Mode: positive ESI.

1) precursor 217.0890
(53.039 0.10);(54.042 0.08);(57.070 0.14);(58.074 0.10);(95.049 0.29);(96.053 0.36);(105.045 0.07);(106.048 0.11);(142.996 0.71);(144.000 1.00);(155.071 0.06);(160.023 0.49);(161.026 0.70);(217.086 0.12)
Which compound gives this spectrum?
Likely magnesium adduct ion: MgC4H16N3O4Na+. Confidence 0.55. RT 152 s. Energy setting: 30.

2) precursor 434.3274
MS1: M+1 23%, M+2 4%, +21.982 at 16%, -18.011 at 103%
(76.039 0.64) C2H6NO2+;(85.065 0.18) C5H9O+;(95.086 0.05) C7H11+;(107.085 0.05) C8H11+;(109.102 0.05) C8H13+;(120.106 0.04);(133.102 0.06) C10H13+;(135.117 0.07) C10H15+;(149.133 0.10) C11H17+;(155.011 0.08);(161.133 0.07) C12H17+;(165.129 0.05) C11H17O+;(177.128 0.05) C12H17O+;(187.148 0.06) C14H19+;(208.178 0.04);(215.179 0.05);(227.179 0.05) C17H23+;(263.239 0.05);(284.216 0.05);(304.197 0.07);(323.273 0.39) C24H35+;(341.284 0.50) C24H37O+;(416.317 1.00) C26H42NO3+
Best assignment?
[M+H]+ of C26H43NO4, probably Glycolithocholic acid, CC(CCC(=O)NCC(=O)O)C1CCC2C3CCC4CC(O)CCC4(C)C3CCC12C. Likely class: Steroids and steroid derivatives. Confidence 0.83. RT 152 s. Energy setting: 30.
Chance of each structure for C26H43NO4 [M+H]+: Glycolithocholic acid, CC(CCC(=O)NCC(=O)O)C1CCC2C3CCC4CC(O)CCC4(C)C3CCC12C: 83% | not listed: 17%

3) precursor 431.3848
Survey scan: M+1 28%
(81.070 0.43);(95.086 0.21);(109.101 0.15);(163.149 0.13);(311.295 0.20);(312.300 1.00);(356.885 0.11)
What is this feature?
Small ions: 163.149 C12H19+, 109.101 C8H13+, 95.086 C7H11+, 81.070 C6H9+. Formula: undetermined. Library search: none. RT 152 s. Energy setting: 30.

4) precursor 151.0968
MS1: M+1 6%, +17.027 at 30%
(89.060 1.00) C4H9O2+;(151.096 0.05) C6H15O4+ precursor
Best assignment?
Tentatively Triethylene glycol, OCCOCCOCCO or a related isomer (C6H14O4, [M+H]+). Likely class: Organooxygen compounds. Confidence 0.52. RT 153 s. Energy setting: 30.
Chance of each structure for C6H14O4 [M+H]+: Triethylene glycol, OCCOCCOCCO: 46% | not listed: 54%

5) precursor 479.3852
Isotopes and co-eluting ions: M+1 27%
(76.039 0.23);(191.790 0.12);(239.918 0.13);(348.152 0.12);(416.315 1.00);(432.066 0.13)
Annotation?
Ion formula probably C28H51N2O4+. RT 153 s. Energy setting: 30.

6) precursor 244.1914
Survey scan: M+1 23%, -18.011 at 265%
(51.025 0.07);(57.070 0.10) C4H9+;(67.055 0.08) C5H7+;(69.070 0.10) C5H9+;(81.070 0.15) C6H9+;(83.085 0.14) C6H11+;(84.044 0.08) C4H6NO+;(97.101 0.12) C7H13+;(121.102 0.09) C9H13+;(141.977 0.07);(163.148 0.33) C12H19+;(180.175 0.14) C12H22N+;(181.159 0.16) C12H21O+;(198.033 0.38);(226.181 1.00) C13H24NO2+
Annotation?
C13H26NO3+; most likely C13H25NO3 as [M+H]+. No structure assigned. Confidence 0.90. RT 153 s. Energy setting: 30.
Chance of each structure for C13H25NO3 [M+H]+: N-Undecanoylglycine, CCCCCCCCCCC(=O)NCC(=O)O: 22% | 4-amino-5-oxotridecanoic acid, CCCCCCCCC(=O)C(N)CCC(=O)O: 5% | 13-amino-13-oxotridecanoic acid, NC(=O)CCCCCCCCCCCC(=O)O (in silico): 4% | not listed: 69%

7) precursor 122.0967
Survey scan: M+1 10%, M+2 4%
(79.054 0.01) C6H7+;(81.070 0.01) C6H9+;(122.097 1.00) C8H12N+ precursor
Which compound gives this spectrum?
The ion is C8H12N+. This scan alone may not settle the call. Confidence 0.98. RT 153 s. Energy setting: 30.

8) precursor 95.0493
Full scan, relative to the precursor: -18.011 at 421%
(67.050 0.13);(67.054 0.34) C5H7+;(79.936 0.13);(95.049 1.00) C6H7O+ precursor
What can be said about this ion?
Ion formula probably C6H7O+. May be an in-source fragment. Confidence 0.79. RT 153 s. Energy setting: 30.

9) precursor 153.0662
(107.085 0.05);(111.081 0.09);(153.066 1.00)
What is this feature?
The ion is C7H9N2O2+. This scan alone may not settle the call. RT 154 s. Energy setting: 30.

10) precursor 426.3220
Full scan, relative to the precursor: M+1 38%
(177.055 0.16) C10H9O3+;(355.264 1.00) C24H35O2+;(373.275 0.31) C24H37O3+
What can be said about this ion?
[M+NH4]+ of C24H40O5; best candidate, uncertain: cholic acid, CC(CCC(=O)O)C1CCC2C3C(O)CC4CC(O)CCC4(C)C3CC(O)C12C. Likely class: Steroids and steroid derivatives. Confidence 0.63. RT 154 s. Energy setting: 30.
Chance of each structure for C24H40O5 [M+NH4]+: cholic acid, CC(CCC(=O)O)C1CCC2C3C(O)CC4CC(O)CCC4(C)C3CC(O)C12C: 63% | avicholic acid, CC(CCC(=O)O)C1C(O)CC2C3C(O)CC4CC(O)CCC4(C)C3CCC21C: 4% | not listed: 33%

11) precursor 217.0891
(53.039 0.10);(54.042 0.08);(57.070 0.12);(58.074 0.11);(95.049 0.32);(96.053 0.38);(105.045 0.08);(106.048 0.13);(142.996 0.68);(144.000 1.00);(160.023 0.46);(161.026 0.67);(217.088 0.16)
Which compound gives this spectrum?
Likely magnesium adduct ion: MgC4H16N3O4Na+. Confidence 0.55. RT 155 s. Energy setting: 30.

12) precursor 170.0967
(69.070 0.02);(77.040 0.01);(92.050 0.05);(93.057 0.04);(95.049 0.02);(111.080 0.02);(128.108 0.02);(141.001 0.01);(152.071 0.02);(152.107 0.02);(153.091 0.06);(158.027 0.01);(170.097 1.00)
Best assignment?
The ion is C12H12N+. RT 155 s. Energy setting: 30.

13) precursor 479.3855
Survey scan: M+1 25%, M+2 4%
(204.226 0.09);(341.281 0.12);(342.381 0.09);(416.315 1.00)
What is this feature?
Ion formula probably C28H51N2O4+. RT 156 s. Energy setting: 30.

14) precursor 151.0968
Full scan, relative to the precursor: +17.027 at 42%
(89.060 1.00) C4H9O2+;(151.096 0.04) C6H15O4+ precursor
Annotation?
[M+H]+ of C6H14O4, probably Triethylene glycol, OCCOCCOCCO. Likely class: Organooxygen compounds. Confidence 0.77. RT 156 s. Energy setting: 30.
Chance of each structure for C6H14O4 [M+H]+: Triethylene glycol, OCCOCCOCCO: 77% | not listed: 23%

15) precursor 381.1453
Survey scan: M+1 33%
(145.029 0.19) C9H5O2+;(177.055 1.00) C10H9O3+
What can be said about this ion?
[M+H]+ of C21H20N2O5; best candidate, uncertain: COc1cc(C=CC(=O)NC(Cc2c[nH]c3ccccc23)C(=O)O)ccc1O. Confidence 0.50. RT 157 s. Energy setting: 30.
Chance of each structure for C21H20N2O5 [M+H]+: COc1cc(C=CC(=O)NC(Cc2c[nH]c3ccccc23)C(=O)O)ccc1O: 50% | COc1cc(C=CC(=O)OC(=O)C(N)Cc2c[nH]c3ccccc23)ccc1O (in silico): 4% | not listed: 46%

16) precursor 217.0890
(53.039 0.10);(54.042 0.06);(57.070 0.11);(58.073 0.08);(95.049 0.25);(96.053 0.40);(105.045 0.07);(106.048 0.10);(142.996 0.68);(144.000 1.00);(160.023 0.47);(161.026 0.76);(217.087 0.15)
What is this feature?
Likely magnesium adduct ion: MgC4H16N3O4Na+. Confidence 0.55. RT 158 s. Energy setting: 30.

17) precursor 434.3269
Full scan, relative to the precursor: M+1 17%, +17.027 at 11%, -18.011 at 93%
(76.039 0.52) C2H6NO2+;(79.054 0.13) C6H7+;(93.055 0.10) C3H9O3+;(119.835 0.12);(124.893 0.15);(155.010 0.19);(209.121 0.12) C15H15N+•;(248.096 0.13);(304.161 0.14);(304.196 0.16);(323.274 0.45) C24H35+;(341.284 0.24);(416.316 1.00) C26H42NO3+
Which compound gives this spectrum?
Likely Glycolithocholic acid, CC(CCC(=O)NCC(=O)O)C1CCC2C3CCC4CC(O)CCC4(C)C3CCC12C or a close isomer (C26H43NO4, [M+H]+). Likely class: Steroids and steroid derivatives. Confidence 0.88. RT 159 s. Energy setting: 30.
Chance of each structure for C26H43NO4 [M+H]+: Glycolithocholic acid, CC(CCC(=O)NCC(=O)O)C1CCC2C3CCC4CC(O)CCC4(C)C3CCC12C: 25% | not listed: 75%

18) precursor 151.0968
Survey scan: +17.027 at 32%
(89.060 1.00) C4H9O2+;(151.097 0.04) C6H15O4+ precursor
What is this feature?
C6H15O4+; most likely C6H14O4 as [M+H]+. No structure assigned. Confidence 0.82. RT 160 s. Energy setting: 30.
Chance of each structure for C6H14O4 [M+H]+: Triethylene glycol, OCCOCCOCCO: 41% | not listed: 59%

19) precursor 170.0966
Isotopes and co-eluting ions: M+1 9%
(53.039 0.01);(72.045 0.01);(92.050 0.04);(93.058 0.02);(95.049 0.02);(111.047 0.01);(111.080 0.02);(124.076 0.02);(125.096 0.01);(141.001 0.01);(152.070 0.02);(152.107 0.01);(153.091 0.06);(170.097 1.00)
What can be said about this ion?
The ion is C12H12N+. RT 160 s. Energy setting: 30.

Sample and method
Instrument: Thermo Q Exactive Plus Orbitrap
Run type: pooled QC
Method: HILIC, positive mode
Sample metadata: material: Jejunum
Data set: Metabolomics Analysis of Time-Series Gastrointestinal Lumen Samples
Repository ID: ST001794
